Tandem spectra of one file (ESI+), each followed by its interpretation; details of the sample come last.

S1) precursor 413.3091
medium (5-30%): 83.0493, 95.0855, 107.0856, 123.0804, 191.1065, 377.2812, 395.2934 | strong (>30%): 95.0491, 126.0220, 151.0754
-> Small ions: 107.0856 C8H11+, 95.0855 C7H11+. No formula scored well. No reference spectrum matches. Eluted at 3.4 min.

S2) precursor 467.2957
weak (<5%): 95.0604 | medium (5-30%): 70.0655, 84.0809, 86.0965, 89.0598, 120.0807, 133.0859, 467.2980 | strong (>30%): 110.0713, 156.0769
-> Small ions: 120.0807 C8H10N+, 89.0598 C4H9O2+, 86.0965 C5H12N+, 84.0809 C5H10N+, 70.0655 C4H8N+. Commonly read as 89.0598 (polyethylene glycol unit), though other structures fit. No formula scored well. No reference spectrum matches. Eluted at 2.9 min.

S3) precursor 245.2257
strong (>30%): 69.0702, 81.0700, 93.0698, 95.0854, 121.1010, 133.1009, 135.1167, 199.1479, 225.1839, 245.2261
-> Small ions: 135.1167 C10H15+, 95.0854 C7H11+, 93.0698 C7H9+, 81.0700 C6H9+, 69.0702 C5H9+. No formula scored well. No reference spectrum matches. Eluted at 5.1 min.

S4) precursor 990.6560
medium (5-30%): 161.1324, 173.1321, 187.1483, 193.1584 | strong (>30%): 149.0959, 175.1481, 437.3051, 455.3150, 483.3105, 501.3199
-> Small ions: 173.1321 C13H17+, 161.1324 C12H17+. No formula scored well. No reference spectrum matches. Eluted at 4.7 min.

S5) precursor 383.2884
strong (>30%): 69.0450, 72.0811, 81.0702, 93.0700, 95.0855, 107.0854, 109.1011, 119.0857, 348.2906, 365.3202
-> Small ions: 119.0857 C9H11+, 109.1011 C8H13+, 107.0854 C8H11+, 95.0855 C7H11+, 93.0700 C7H9+, 81.0702 C6H9+, 72.0811 C4H10N+, 69.0450 C3H5N2+. No formula scored well. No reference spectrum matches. Eluted at 4.6 min.

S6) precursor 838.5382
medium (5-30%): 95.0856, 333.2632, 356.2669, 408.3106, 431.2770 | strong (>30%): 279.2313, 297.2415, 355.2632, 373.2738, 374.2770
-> Small ions: 95.0856 C7H11+. No formula scored well. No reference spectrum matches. Eluted at 3.7 min.

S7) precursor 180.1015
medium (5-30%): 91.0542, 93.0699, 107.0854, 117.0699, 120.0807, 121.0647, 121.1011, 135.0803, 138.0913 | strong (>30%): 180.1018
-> C10H14NO2+; most likely C10H13NO2 as [M+H]+. No structure assigned. Confidence 0.71. Eluted at 2.7 min.
Peak formulas, by exact mass: 91.0542: C7H7+ loss of C3H7NO2; 93.0699: C7H9+ loss of C3H5NO2; 107.0854: C8H11+ loss of C2H3NO2; 117.0699: C9H9+ loss of CH5NO2; 120.0807: C8H10N+ loss of C2H4O2; 121.0647: C8H9O+ loss of C2H5NO; 135.0803: C9H11O+ loss of CH3NO; 138.0913: C8H12NO+ loss of C2H2O; 180.1018: precursor

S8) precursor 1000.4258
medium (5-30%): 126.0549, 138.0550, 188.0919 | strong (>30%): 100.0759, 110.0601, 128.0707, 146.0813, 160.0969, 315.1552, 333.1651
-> Small ions: 146.0813 C6H12NO3+. No formula scored well. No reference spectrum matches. Eluted at 1.8 min.

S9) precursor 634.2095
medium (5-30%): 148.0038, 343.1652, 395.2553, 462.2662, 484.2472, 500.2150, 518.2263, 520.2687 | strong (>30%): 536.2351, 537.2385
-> [M+K]+ of C26H45NO10S2; a weak lead is 3-Sulfocholyltaurine, CC(CCC(=O)NCCS(=O)(=O)O)C1CCC2C3C(O)CC4CC(OS(=O)(=O)O)CCC4(C)C3CC(O)C12C or something close to it. Likely class: Steroids and steroid derivatives. Another ion of the same compound would help confirm this. Confidence 0.51. Eluted at 3.0 min.
Peak formulas, by exact mass: 343.1652: C19H28KO3+; 395.2553: C21H40KO4+; 484.2472: C23H43KNO5S+; 500.2150: C24H38NO6S2+; 518.2263: C24H40NO7S2+; 520.2687: C26H43KNO7+; 536.2351: C24H42NO8S2+ loss of C2H3KO2

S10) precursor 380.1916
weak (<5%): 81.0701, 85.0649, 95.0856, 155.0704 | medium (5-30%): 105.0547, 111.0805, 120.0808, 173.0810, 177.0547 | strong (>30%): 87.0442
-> [M+NH4]+ of C16H26O9; best candidate, uncertain: CC(O)CC(=O)OC(C)CC(=O)OC(C)CC(=O)OC(C)CC(=O)O. Likely class: Carboxylic acids and derivatives. Confidence 0.61. Eluted at 2.9 min.
Peak formulas, by exact mass: 81.0701: C6H9+; 85.0649: C5H9O+; 87.0442: C4H7O2+; 95.0856: C7H11+; 105.0547: C4H9O3+; 111.0805: C7H11O+; 155.0704: C8H11O3+; 173.0810: C8H13O4+; 177.0547: C10H9O3+
Candidates for C16H26O9 [M+NH4]+, with the chance of each: CC(O)CC(=O)OC(C)CC(=O)OC(C)CC(=O)OC(C)CC(=O)O (61%); bis(4-ethoxy-4-oxobutan-2-yl) 2-hydroxybutanedioate, CCOC(=O)CC(C)OC(=O)CC(O)C(=O)OC(C)CC(=O)OCC (3%); other (36%)

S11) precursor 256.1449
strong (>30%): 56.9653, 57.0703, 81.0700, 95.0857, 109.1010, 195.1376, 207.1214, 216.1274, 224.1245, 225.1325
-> Small ions: 109.1010 C8H13+, 95.0857 C7H11+, 81.0700 C6H9+, 57.0703 C4H9+. No formula scored well. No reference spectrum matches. Eluted at 4.5 min.

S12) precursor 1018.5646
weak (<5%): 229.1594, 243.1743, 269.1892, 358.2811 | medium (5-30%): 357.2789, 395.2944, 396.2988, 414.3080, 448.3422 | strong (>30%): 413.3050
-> Tentative composition C50H84NO20+. Likely class: Steroids and steroid derivatives. Confidence 0.61. Eluted at 4.2 min.
Peak formulas, by exact mass: 229.1594: C16H21O+; 357.2789: C24H37O2+; 395.2944: C27H39O2+; 413.3050: C27H41O3+; 448.3422: C27H46NO4+

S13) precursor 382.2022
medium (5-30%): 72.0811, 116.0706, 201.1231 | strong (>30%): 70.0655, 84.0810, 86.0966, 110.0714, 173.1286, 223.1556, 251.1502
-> Small ions: 116.0706 C5H10NO2+, 86.0966 C5H12N+, 84.0810 C5H10N+, 72.0811 C4H10N+, 70.0655 C4H8N+. Commonly read as 86.0966 (leucine or isoleucine immonium), 84.0810 (lysine or pipecolate immonium), 70.0655 (proline immonium), though other structures fit. No formula scored well. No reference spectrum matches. Eluted at 1.7 min.

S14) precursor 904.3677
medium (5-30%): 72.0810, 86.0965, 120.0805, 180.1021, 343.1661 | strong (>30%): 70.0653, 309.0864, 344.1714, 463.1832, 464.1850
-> Small ions: 120.0805 C8H10N+, 86.0965 C5H12N+, 72.0810 C4H10N+, 70.0653 C4H8N+. Commonly read as 120.0805 (phenylalanine immonium), 86.0965 (leucine or isoleucine immonium), 70.0653 (proline immonium), though other structures fit. No formula scored well. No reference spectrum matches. Eluted at 3.2 min.

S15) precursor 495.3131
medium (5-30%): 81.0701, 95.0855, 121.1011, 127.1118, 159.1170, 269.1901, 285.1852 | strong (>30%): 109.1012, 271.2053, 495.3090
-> Small ions: 159.1170 C12H15+, 109.1012 C8H13+, 95.0855 C7H11+, 81.0701 C6H9+. Candidate ion formulas, none certain: C31H43O5+, score 0.09. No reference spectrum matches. Eluted at 4.2 min.

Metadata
Species: Mus musculus
Acquired on: Q Exactive
Preparation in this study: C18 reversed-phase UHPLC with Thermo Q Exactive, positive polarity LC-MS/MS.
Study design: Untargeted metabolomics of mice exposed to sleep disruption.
Treatment: sleep disruption (group not specified)
Strain: C57BL/6N
Method: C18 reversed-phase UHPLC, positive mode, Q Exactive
Dataset: ONR MouseStudy
